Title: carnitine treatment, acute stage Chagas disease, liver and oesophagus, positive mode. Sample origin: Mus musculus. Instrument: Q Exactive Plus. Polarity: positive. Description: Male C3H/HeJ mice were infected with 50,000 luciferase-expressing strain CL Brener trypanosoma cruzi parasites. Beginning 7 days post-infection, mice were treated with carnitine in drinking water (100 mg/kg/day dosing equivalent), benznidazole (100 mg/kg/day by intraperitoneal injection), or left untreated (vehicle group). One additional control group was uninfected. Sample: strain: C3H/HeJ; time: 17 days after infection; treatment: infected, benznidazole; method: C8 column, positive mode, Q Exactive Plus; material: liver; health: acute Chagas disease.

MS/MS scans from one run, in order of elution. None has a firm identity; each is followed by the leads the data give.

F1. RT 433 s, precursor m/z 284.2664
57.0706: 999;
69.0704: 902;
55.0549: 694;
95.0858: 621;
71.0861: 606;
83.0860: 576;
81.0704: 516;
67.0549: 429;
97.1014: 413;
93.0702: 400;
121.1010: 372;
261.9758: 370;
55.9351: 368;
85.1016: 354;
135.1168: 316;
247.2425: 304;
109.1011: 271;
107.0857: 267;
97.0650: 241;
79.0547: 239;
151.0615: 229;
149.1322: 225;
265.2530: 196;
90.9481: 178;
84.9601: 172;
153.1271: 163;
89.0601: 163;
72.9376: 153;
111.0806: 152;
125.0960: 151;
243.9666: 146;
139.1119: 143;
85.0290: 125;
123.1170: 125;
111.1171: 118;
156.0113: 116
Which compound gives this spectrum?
Likely the lipid FA 18:1 (C18H34O2, [M+H]+). The selected precursor is its M+1 isotope peak. Confidence 0.70.

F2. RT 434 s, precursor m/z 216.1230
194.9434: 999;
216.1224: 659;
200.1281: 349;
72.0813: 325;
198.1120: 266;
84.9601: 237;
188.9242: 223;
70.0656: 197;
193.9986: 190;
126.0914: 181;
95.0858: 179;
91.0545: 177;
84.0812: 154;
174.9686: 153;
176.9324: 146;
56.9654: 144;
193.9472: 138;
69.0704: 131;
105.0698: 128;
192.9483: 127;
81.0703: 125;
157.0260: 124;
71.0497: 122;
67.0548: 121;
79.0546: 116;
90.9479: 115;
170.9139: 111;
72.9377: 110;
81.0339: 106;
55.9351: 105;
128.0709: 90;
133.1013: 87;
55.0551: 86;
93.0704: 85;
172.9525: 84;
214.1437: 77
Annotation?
Ion formula probably C10H18NO4+.

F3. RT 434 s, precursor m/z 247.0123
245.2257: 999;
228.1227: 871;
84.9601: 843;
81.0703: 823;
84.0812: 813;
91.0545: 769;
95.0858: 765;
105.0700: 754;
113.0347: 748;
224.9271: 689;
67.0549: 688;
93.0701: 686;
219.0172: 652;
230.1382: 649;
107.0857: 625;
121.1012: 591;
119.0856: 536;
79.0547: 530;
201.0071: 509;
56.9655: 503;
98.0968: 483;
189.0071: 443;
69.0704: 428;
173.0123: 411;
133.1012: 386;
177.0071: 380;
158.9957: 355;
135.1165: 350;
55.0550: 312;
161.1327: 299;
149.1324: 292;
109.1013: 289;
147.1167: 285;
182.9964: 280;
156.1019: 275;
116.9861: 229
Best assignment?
Precursor loses CO to 219.0172, CH2O2 to 201.0071, C2H2O3 to 173.0123, C6H10O5 to 84.9601. Fragments with one fitting formula: 113.0347 C4H5N2O2+, 67.0549 C5H7+, 55.0550 C4H7+.

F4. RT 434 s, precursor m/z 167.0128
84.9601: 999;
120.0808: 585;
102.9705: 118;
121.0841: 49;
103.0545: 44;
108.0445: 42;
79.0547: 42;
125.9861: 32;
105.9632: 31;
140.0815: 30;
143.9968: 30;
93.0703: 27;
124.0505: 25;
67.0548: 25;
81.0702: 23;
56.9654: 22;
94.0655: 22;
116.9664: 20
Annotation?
Probably not a sample metabolite as such: calcium adduct ion, CaC5H7N2O2+. Confidence 0.86.

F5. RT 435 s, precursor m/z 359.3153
57.0706: 999 = C4H9+;
81.0703: 718 = C6H9+;
95.0858: 702 = C7H11+;
341.3040: 690 = C21H41O3+ (H2O lost);
71.0861: 560 = C5H11+;
67.0548: 511 = C5H7+;
85.1016: 392 = C6H13+;
109.1012: 354 = C8H13+;
83.0859: 321 = C6H11+;
97.1016: 288 = C7H13+;
69.0705: 279 = C5H9+;
55.0550: 274 = C4H7+;
121.1015: 195 = C9H13+;
342.3088: 178;
79.0549: 176 = C6H7+;
70.9911: 152;
93.0701: 105 = C7H9+;
123.1170: 102 = C9H15+;
107.0858: 99 = C8H11+;
91.0546: 95 = C7H7+;
56.9656: 84;
265.2516: 83;
267.2672: 80;
57.0341: 78 = C3H5O+;
119.0855: 75 = C9H11+;
72.0815: 74;
131.0854: 72 = C10H11+;
135.1165: 71 = C10H15+;
136.0617: 70;
339.2868: 65;
285.2793: 61 = C18H37O2+ (C3H6O2 lost);
133.1003: 60;
96.0889: 57;
75.0447: 55 = C3H7O2+;
137.1324: 50 = C10H17+;
145.1013: 50 = C11H13+
What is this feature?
A weak lead: MG 18:0, C21H42O4, [M+H]+. Confidence 0.66.

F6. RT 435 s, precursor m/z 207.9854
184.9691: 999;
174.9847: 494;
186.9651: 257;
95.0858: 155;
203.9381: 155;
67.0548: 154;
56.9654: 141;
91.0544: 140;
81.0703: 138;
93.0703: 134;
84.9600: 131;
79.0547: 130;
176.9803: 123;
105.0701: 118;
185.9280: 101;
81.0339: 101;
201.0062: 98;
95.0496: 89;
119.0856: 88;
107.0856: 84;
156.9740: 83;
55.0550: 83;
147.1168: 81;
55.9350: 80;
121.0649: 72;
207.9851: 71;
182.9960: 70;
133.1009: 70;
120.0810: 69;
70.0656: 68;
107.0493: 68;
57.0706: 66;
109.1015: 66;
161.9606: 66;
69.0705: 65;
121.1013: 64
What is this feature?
No confident match or formula.

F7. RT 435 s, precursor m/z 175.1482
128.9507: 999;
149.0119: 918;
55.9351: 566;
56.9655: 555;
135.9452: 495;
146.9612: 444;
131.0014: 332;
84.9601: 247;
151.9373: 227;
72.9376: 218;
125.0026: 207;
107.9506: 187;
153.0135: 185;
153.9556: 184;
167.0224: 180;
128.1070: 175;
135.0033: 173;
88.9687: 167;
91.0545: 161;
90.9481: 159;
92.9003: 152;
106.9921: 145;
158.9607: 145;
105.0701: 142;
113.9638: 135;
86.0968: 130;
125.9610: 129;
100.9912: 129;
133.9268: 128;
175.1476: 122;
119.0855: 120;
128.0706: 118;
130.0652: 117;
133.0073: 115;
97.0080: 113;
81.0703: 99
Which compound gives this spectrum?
Precursor loses C4H8 to 119.0855. Fragments with one fitting formula: 119.0855 C9H11+, 105.0701 C8H9+, 91.0545 C7H7+, 81.0703 C6H9+. Possible markers: 91.0545 (benzyl or tropylium).

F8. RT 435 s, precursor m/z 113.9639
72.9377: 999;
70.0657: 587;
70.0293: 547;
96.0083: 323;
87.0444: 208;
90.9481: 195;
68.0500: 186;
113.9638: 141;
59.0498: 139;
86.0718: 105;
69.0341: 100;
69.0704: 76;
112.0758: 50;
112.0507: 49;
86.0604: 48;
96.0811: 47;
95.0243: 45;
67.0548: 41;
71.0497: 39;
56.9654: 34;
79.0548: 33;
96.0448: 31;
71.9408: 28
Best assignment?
Probably not a sample metabolite as such: iron adduct ion, FeC2H4NO+. This scan alone may not settle the call. Confidence 0.95.

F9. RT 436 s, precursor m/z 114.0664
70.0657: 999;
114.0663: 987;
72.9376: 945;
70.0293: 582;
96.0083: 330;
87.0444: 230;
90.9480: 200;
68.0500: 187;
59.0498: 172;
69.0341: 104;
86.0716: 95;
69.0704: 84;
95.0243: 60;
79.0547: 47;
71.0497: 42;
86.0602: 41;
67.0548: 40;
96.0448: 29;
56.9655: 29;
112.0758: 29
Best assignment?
Ion formula probably C4H8N3O+.

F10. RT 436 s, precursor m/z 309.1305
309.1302: 999 = precursor;
67.0548: 204 = C5H7+;
81.0704: 178 = C6H9+;
95.0858: 177 = C7H11+;
277.2155: 161;
84.0448: 150 = C4H6NO+;
76.0220: 118;
55.0549: 118 = C4H7+;
79.0548: 104 = C6H7+;
69.0704: 102 = C5H9+;
93.0701: 100 = C7H9+;
71.0862: 82 = C5H11+;
105.0701: 77 = C8H9+;
91.0545: 77 = C7H7+;
57.0705: 75 = C4H9+;
130.0497: 74 = C5H8NO3+;
109.1014: 72 = C8H13+;
179.0486: 71;
83.0859: 69 = C6H11+;
121.1010: 64;
162.0218: 56;
84.9600: 55;
107.0856: 53 = C8H11+;
307.2618: 49;
151.1115: 48;
81.0340: 48 = C5H5O+;
97.1013: 48 = C7H13+;
95.0496: 45 = C6H7O+;
99.0805: 42 = C6H11O+;
133.1012: 28;
135.1170: 27;
131.0856: 26;
119.0855: 24;
97.0652: 24 = C6H9O+;
56.9654: 22;
179.1428: 22 = C10H17N3+•
Best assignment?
Ion formula probably C12H17N6O4+. Another ion of the same compound would help confirm this. Confidence 0.75.

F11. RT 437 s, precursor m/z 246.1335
246.1331: 999 = precursor;
113.0347: 605;
95.0859: 449 = C7H11+;
81.0704: 420 = C6H9+;
84.0812: 417 = C5H10N+;
91.0545: 389 = C7H7+;
228.1225: 374 = C11H18NO4+ (H2O lost);
105.0701: 373 = C8H9+;
93.0701: 343 = C7H9+;
67.0548: 329 = C5H7+;
84.9600: 289;
188.9241: 274;
121.1014: 268 = C9H13+;
201.0065: 262;
56.9654: 257;
79.0547: 257 = C6H7+;
133.1010: 243 = C10H13+;
119.0857: 237 = C9H11+;
158.9965: 218;
107.0855: 210 = C8H11+;
177.0070: 206;
224.9269: 195;
189.0061: 194;
142.0319: 188;
161.1322: 187;
109.1013: 186 = C8H13+;
135.1165: 185 = C10H15+;
219.0177: 182;
170.9139: 180;
69.0705: 172 = C5H9+;
147.1169: 155;
186.9683: 154;
72.9375: 154;
173.0122: 152;
55.0549: 151 = C4H7+;
149.1319: 150
What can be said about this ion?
Ion formula probably C11H20NO5+. Another ion of the same compound would help confirm this. Confidence 0.86.

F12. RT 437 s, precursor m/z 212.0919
193.9299: 999;
188.9245: 902;
170.9138: 532;
70.0657: 506 = C4H8N+;
56.9654: 366;
81.0703: 358 = C6H9+;
69.0705: 342 = C5H9+;
95.0859: 342 = C7H11+;
187.9161: 325;
55.0550: 311 = C4H7+;
67.0548: 294 = C5H7+;
86.0969: 270;
84.9601: 262;
114.0664: 252;
98.0603: 235 = C5H8NO+;
113.9638: 233;
93.0703: 232 = C7H9+;
88.0760: 223 = C4H10NO+;
110.0603: 219 = C6H8NO+;
91.0546: 215 = C7H7+;
205.9269: 211;
172.9530: 211;
79.0547: 211 = C6H7+;
81.0341: 206 = C5H5O+;
105.0701: 192 = C8H9+;
55.9352: 192;
83.0859: 184 = C6H11+;
83.0495: 171 = C5H7O+;
95.0495: 164 = C6H7O+;
107.0856: 158 = C8H11+;
84.0448: 154 = C4H6NO+;
210.1101: 151;
85.0289: 150 = C4H5O2+;
189.0140: 150;
201.0067: 150;
71.0497: 147 = C4H7O+
What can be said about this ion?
Ion formula probably C10H14NO4+. The call may need more than this one scan. Confidence 0.61.

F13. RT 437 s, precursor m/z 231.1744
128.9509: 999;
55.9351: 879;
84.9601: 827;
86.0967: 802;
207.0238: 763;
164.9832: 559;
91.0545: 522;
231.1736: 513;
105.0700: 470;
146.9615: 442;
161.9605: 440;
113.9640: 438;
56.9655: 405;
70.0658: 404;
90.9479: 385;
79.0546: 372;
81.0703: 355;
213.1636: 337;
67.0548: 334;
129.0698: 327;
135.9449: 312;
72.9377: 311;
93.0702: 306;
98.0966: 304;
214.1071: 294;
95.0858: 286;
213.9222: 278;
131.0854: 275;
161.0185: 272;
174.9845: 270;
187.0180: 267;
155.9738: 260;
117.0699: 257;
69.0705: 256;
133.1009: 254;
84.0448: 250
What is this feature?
Precursor loses H2O to 213.1636. Fragments with one fitting formula: 133.1009 C10H13+, 131.0854 C10H11+, 129.0698 C10H9+, 117.0699 C9H9+, 105.0700 C8H9+, 95.0858 C7H11+, 93.0702 C7H9+, 91.0545 C7H7+, 81.0703 C6H9+, 79.0546 C6H7+, 69.0705 C5H9+, 67.0548 C5H7+. Possible markers: 91.0545 (benzyl or tropylium).

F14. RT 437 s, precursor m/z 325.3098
293.2107: 999;
81.0703: 610 = C6H9+;
69.0704: 488 = C5H9+;
95.0858: 452 = C7H11+;
70.0720: 410;
57.0705: 405 = C4H9+;
55.0548: 338 = C4H7+;
67.0548: 310 = C5H7+;
71.0861: 282 = C5H11+;
97.1015: 276 = C7H13+;
93.0703: 276 = C7H9+;
121.1012: 260 = C9H13+;
107.0857: 258 = C8H11+;
79.0548: 248 = C6H7+;
83.0861: 241 = C6H11+;
109.1015: 238 = C8H13+;
91.0545: 198 = C7H7+;
274.9086: 110;
123.1170: 106 = C9H15+;
272.8752: 98;
84.9600: 92;
85.1018: 90 = C6H13+;
105.0702: 84 = C8H9+;
205.1954: 83;
228.9774: 78;
294.2148: 73;
135.1176: 72 = C10H15+;
275.2710: 71;
117.0696: 71;
81.0339: 70 = C5H5O+;
139.1115: 70 = C9H15O+;
97.0649: 65 = C6H9O+;
133.1011: 64 = C10H13+;
55.9352: 64;
135.0812: 60;
149.1328: 58 = C11H17+
Best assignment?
Ion formula C21H41O2+; adduct and structure open. Class: Fatty Acyls. Confidence 0.95.

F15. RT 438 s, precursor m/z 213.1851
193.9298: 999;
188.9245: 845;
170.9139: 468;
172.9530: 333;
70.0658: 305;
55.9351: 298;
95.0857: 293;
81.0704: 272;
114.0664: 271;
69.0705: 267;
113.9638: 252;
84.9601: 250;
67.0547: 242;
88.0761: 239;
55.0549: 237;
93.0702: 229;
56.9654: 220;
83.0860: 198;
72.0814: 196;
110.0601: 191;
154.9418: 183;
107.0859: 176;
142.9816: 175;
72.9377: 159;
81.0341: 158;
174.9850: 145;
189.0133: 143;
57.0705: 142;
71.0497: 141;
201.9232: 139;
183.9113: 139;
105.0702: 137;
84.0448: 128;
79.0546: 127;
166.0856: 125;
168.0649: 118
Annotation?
Fragments with one fitting formula: 95.0857 C7H11+, 83.0860 C6H11+, 81.0704 C6H9+, 71.0497 C4H7O+, 69.0705 C5H9+, 67.0547 C5H7+, 57.0705 C4H9+, 55.0549 C4H7+.

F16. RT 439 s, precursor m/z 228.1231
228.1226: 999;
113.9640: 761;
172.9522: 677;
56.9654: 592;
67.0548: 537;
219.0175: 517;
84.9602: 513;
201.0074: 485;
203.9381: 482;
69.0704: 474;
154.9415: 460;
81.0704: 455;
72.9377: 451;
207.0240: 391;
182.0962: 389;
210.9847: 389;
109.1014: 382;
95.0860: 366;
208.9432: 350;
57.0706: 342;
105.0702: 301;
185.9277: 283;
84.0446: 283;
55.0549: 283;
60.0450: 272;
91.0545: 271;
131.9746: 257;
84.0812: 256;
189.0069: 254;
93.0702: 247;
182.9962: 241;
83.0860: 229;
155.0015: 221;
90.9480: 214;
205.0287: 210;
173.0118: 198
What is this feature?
Ion formula probably C11H18NO4+. This scan alone may not settle the call.
